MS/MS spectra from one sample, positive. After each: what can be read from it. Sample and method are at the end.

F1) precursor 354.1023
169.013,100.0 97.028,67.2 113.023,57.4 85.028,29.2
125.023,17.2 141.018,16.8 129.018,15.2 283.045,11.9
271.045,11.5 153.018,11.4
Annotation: Fragment formulas: 169.013 C7H5O5+, 97.028 C5H5O2+. Ion C12H20NO11+, likely [M+NH4]+ of C12H16O11; structure open. Confidence 0.87. RT 2.0 min.

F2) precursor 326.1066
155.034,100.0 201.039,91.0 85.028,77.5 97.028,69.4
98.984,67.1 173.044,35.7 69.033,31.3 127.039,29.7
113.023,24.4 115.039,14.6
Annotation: By mass alone: 173.044 C7H9O5+, 155.034 C7H7O4+, 127.039 C6H7O3+, 115.039 C5H7O3+, 113.023 C5H5O3+, 97.028 C5H5O2+, 85.028 C4H5O2+, 69.033 C4H5O+. No formula scored well. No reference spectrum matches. RT 1.6 min.

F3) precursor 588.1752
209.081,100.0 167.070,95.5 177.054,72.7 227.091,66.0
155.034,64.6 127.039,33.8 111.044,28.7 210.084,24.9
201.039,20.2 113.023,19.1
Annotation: Ion C21H34NO18+, likely [M+NH4]+ of C21H30O18; structure open. This scan alone may not settle the call. Confidence 0.86. RT 1.9 min.

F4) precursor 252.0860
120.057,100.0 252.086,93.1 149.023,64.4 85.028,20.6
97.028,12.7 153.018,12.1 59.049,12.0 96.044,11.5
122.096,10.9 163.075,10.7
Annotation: Ion C12H14NO5+, likely [M+H]+ of C12H13NO5; structure open. This scan alone may not settle the call. Confidence 0.83. RT 2.0 min.

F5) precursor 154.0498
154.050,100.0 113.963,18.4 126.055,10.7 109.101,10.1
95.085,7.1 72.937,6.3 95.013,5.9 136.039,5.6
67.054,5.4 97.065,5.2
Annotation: Neutral losses: H2O to 136.039, CO to 126.055. Ion C7H8NO3+, likely [M+H]+ of C7H7NO3; structure open. RT 1.6 min.

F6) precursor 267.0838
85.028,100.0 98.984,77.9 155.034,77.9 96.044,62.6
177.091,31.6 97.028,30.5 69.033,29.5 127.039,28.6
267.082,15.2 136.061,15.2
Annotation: By mass alone: 155.034 C7H7O4+, 136.061 C5H6N5+, 127.039 C6H7O3+, 97.028 C5H5O2+, 96.044 C5H6NO+, 85.028 C4H5O2+, 69.033 C4H5O+. Often a marker: 136.061 (protonated adenine); isomers are possible. Candidate ion formulas, none certain: C11H16NaO6+ (75% of fragment height). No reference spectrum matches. RT 1.8 min.

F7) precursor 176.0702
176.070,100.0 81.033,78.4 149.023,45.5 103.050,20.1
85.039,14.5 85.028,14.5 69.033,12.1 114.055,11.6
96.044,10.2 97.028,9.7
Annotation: Fragments: 96.044 C5H6NO+, 85.028 C4H5O2+, 81.033 C5H5O+, 69.033 C4H5O+. Ion C10H10NO2+, likely [M+H]+ of C10H9NO2; structure open. Confidence 0.88. RT 1.6 min.

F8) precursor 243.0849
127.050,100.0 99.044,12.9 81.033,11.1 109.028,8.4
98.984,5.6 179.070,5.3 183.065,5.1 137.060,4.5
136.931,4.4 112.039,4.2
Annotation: Neutral losses: C6H10O5 to 81.033. By mass alone: 127.050 C5H7N2O2+, 109.028 C6H5O2+, 99.044 C5H7O2+, 81.033 C5H5O+. No formula scored well. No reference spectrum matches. RT 1.9 min.

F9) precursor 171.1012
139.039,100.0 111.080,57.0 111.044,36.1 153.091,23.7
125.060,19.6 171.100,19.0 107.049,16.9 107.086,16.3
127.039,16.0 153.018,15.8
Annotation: Neutral losses: H2O to 153.091, C2H6O to 125.060, C2H4O2 to 111.080, CH2O2 + H2O to 107.086. Peaks explained: 153.091 C9H13O2+, 125.060 C7H9O2+, 111.080 C7H11O+, 111.044 C6H7O2+, 107.086 C8H11+, 107.049 C7H7O+. Ion C9H15O3+, likely [M+H]+ of C9H14O3; structure open. Confidence 0.91. RT 2.1 min.

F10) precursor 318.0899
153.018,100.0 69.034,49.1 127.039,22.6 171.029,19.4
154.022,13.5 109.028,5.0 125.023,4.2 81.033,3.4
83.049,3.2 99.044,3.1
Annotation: By mass alone: 127.039 C6H7O3+, 109.028 C6H5O2+, 69.034 C4H5O+. No formula scored well. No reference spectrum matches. RT 1.8 min.

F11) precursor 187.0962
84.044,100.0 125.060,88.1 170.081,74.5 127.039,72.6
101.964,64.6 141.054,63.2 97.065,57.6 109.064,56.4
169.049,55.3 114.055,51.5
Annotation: Neutral losses: C2H6O to 141.054. Fragment formulas: 127.039 C6H7O3+, 125.060 C7H9O2+. Ion C9H15O4+, likely [M+H]+ of C9H14O4; structure open. Confidence 0.94. RT 2.1 min.

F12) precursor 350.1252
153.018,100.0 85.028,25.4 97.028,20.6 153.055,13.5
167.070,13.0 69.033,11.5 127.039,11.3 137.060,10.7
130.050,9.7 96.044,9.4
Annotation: Fragment formulas: 153.055 C8H9O3+, 153.018 C7H5O4+, 97.028 C5H5O2+, 85.028 C4H5O2+. Best ion formula, uncertain: C17H20NO7+. Confidence 0.64. RT 1.7 min.

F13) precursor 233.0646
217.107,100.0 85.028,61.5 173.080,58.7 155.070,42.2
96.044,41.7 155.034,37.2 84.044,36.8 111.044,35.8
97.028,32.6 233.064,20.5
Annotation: By mass alone: 155.070 C8H11O3+, 155.034 C7H7O4+, 111.044 C6H7O2+, 97.028 C5H5O2+, 96.044 C5H6NO+, 85.028 C4H5O2+, 84.044 C4H6NO+. Often a marker: 84.044 (glutamate or glutamine fragment); isomers are possible. No formula scored well. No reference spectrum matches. RT 1.6 min.

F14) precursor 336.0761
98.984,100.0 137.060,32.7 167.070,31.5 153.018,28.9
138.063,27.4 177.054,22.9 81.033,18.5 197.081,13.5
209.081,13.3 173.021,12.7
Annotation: By mass alone: 81.033 C5H5O+. No formula scored well. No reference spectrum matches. RT 1.9 min.

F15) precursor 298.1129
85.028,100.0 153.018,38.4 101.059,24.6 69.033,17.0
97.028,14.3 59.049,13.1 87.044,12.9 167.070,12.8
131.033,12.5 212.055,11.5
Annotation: By mass alone: 101.059 C5H9O2+, 97.028 C5H5O2+, 87.044 C4H7O2+, 85.028 C4H5O2+, 69.033 C4H5O+, 59.049 C3H7O+. No formula scored well. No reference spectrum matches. RT 1.8 min.

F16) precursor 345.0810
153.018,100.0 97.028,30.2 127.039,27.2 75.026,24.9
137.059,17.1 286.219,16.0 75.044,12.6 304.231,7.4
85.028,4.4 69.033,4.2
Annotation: Fragments: 153.018 C7H5O4+, 97.028 C5H5O2+. [M+H]+ of C14H16O10; probably Theogallin, O=C(OC1CC(O)(C(=O)O)CC(O)C1O)c1cc(O)c(O)c(O)c1 or a near isomer. Confidence 0.86. RT 1.8 min.
Structure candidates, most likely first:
  Theogallin, O=C(OC1CC(O)(C(=O)O)CC(O)C1O)c1cc(O)c(O)c(O)c1 as [M+H]+, p=0.44
  O=C(OC1(C(=O)O)CC(O)C(O)C(O)C1)c1cc(O)c(O)c(O)c1 as [M+H]+, p=0.08
  4-O-Galloylquinic acid, O=C(OC1C(O)CC(O)(C(=O)O)CC1O)c1cc(O)c(O)c(O)c1 as [M+H]+, p=0.04
  O=C(OCC1OC(O)(CO)C(O)C(O)C1O)c1cc(O)c(O)c(O)c1 as [M+H-H2O]+, p=0.04
  galloylquinic acid, O=C(c1cc(O)c(O)c(O)c1)C1C(O)C(O)C(O)CC1(O)C(=O)O as [M+H]+, p=0.03
  something else, p=0.37

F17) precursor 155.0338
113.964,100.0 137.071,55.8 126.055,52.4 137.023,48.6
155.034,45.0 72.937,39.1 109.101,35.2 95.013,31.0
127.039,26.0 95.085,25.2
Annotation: Neutral losses: H2O to 137.023, CO to 127.039, C2H4O2 to 95.013. Main product ions: 137.023 C7H5O3+, 127.039 C6H7O3+, 95.013 C5H3O2+. Best ion formula, uncertain: C7H7O4+. May be an in-source fragment. RT 1.7 min.

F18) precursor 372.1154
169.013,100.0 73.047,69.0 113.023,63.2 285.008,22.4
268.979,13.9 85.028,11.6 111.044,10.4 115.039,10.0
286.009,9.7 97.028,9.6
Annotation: By mass alone: 115.039 C5H7O3+, 113.023 C5H5O3+, 111.044 C6H7O2+, 97.028 C5H5O2+, 85.028 C4H5O2+. No formula scored well. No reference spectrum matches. RT 1.8 min.

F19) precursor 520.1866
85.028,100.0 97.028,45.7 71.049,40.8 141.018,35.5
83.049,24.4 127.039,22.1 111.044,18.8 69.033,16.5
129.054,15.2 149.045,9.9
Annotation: Peaks explained: 97.028 C5H5O2+, 85.028 C4H5O2+. [M+NH4]+ of C18H30O16; a weak lead is beta-Fabatriose, CC1OC(OC2C(OC3C(O)OC(C(=O)O)C(O)C3O)OC(CO)C(O)C2O)C(O)C(O)C1O or something close to it. Class: Organooxygen compounds. Confidence 0.50. RT 1.6 min.

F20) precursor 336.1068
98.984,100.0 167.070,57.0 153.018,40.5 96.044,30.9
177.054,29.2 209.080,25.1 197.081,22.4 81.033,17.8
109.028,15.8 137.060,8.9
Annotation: By mass alone: 137.060 C8H9O2+, 109.028 C6H5O2+, 96.044 C5H6NO+, 81.033 C5H5O+. No formula scored well. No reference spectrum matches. RT 1.9 min.

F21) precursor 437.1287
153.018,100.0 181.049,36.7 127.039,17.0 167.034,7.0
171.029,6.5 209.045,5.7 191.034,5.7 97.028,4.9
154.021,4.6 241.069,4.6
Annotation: By mass alone: 171.029 C7H7O5+, 127.039 C6H7O3+. No formula scored well. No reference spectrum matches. RT 2.1 min.

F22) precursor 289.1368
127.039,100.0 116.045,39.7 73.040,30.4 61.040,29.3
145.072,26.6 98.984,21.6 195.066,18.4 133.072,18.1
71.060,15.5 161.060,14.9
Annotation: By mass alone: 73.040 C2H5N2O+, 71.060 C3H7N2+. No formula scored well. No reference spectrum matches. RT 1.8 min.

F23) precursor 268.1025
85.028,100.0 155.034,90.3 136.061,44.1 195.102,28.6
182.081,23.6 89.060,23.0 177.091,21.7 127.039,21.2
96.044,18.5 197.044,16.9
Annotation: Neutral losses: C5H8O4 to 136.061. Main product ions: 155.034 C7H7O4+, 89.060 C4H9O2+, 85.028 C4H5O2+. Best ion formula, uncertain: C9H18NO8+. Confidence 0.63. RT 1.7 min.

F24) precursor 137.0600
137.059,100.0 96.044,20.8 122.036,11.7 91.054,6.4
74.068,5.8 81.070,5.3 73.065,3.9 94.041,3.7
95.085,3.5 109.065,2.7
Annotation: Neutral losses: CO to 109.065, CH2O2 to 91.054. Peaks explained: 91.054 C7H7+, 81.070 C6H9+. Best ion formula, uncertain: C8H9O2+. RT 2.0 min.

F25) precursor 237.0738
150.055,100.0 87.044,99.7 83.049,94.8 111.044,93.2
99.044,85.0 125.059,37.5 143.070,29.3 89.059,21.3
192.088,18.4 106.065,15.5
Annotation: By mass alone: 143.070 C7H11O3+, 125.059 C7H9O2+, 111.044 C6H7O2+, 106.065 C7H8N+, 99.044 C5H7O2+, 89.059 C4H9O2+, 87.044 C4H7O2+, 83.049 C5H7O+. Often a marker: 89.059 (polyethylene glycol unit); isomers are possible. No formula scored well. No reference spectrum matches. RT 1.7 min.

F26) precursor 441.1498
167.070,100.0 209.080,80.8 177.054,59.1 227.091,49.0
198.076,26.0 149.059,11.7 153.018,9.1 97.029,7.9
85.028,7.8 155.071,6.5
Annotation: Candidate ion formulas, none certain: C19H25N2O10+ (81% of fragment height). The first would be C19H24N2O10 as [M+H]+. If C19H25N2O10+: fragments: 209.080 C11H13O4+, 177.054 C10H9O3+, 167.070 C9H11O3+. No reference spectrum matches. RT 1.8 min.

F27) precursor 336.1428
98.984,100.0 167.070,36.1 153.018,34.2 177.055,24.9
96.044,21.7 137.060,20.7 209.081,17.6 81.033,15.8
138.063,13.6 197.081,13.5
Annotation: By mass alone: 137.060 C8H9O2+, 96.044 C5H6NO+, 81.033 C5H5O+. No formula scored well. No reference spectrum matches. RT 1.9 min.

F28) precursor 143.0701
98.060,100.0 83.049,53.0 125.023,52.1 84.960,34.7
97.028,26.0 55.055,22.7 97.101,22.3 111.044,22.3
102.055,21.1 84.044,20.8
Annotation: Neutral losses: CH4O to 111.044, C2H6O to 97.028, C2H4O2 to 83.049. Fragments: 111.044 C6H7O2+, 97.028 C5H5O2+, 83.049 C5H7O+, 55.055 C4H7+. Ion C7H11O3+, likely [M+H]+ of C7H10O3; structure open. Much of the strong signal is not assigned to this ion. RT 1.9 min.

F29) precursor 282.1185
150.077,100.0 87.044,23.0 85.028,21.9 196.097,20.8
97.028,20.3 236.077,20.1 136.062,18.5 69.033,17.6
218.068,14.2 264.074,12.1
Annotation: Neutral losses: C2H6O to 236.077, C5H8O4 to 150.077, C6H10O4 to 136.062. Best ion formula, uncertain: C11H16N5O4+. This scan alone may not settle the call. Confidence 0.77. RT 1.6 min.

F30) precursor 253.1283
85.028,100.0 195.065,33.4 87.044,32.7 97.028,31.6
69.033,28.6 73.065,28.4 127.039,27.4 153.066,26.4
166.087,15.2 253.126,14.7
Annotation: Neutral losses: C6H12O6 to 73.065. By mass alone: 153.066 C7H9N2O2+, 87.044 C4H7O2+, 73.065 C4H9O+. No formula scored well. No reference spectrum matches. RT 1.8 min.

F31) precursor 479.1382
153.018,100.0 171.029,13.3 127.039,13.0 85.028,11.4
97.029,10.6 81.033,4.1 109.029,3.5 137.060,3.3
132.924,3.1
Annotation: Best ion formula, uncertain: C19H27O14+. Confidence 0.80. RT 1.9 min.

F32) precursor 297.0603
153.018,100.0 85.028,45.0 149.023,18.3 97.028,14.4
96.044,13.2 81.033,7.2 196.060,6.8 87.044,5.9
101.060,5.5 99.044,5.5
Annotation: Fragments: 153.018 C7H5O4+, 149.023 C8H5O3+, 85.028 C4H5O2+. Best ion formula, uncertain: C13H13O8+. Confidence 0.85. RT 1.8 min.

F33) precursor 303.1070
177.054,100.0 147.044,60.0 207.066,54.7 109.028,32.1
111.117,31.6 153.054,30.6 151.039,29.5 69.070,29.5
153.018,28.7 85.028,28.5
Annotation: Main product ions: 207.066 C11H11O4+, 177.054 C10H9O3+, 147.044 C9H7O2+. Ion C13H19O8+, likely [M+H]+ of C13H18O8; structure open. Confidence 0.89. RT 2.0 min.
Structure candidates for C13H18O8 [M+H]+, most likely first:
  Tachioside, COc1cc(OC2OC(CO)C(O)C(O)C2O)ccc1O, p=0.19
  something else, p=0.81

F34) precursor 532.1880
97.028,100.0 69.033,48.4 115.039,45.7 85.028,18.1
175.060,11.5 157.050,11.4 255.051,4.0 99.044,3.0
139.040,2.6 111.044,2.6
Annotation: By mass alone: 157.050 C7H9O4+, 115.039 C5H7O3+, 97.028 C5H5O2+, 85.028 C4H5O2+, 69.033 C4H5O+. Candidate ion formulas, none certain: C19H34NO16+ (81% of fragment height). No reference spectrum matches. RT 1.7 min.

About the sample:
The study covers: Bacteria, Fungi
Acquired on: Q Exactive Plus
Material: wood shavings extract
Extract: 50% methanol soak
Method: reverse phase LC-MS/MS, Q Exactive Plus
Data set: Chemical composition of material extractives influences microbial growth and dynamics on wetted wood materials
Keywords: metabolomics, built environment, wood
MassIVE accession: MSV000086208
